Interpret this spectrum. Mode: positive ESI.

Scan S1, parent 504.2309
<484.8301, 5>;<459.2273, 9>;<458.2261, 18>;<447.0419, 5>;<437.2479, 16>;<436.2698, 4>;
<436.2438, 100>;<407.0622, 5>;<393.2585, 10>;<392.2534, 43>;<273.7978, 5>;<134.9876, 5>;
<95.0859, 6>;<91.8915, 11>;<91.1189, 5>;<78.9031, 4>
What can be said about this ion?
Precursor loses CH2O2 to 458.2261. By mass alone: 95.0859 C7H11+. Formula: undetermined. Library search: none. Retention 6.9 min.

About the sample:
Species: Homo sapiens
Mass spectrometer: Q Exactive
Study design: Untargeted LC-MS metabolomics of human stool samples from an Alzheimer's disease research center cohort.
Sample: material: stool
Project: U19 Stanford ADRC Samples
Accession: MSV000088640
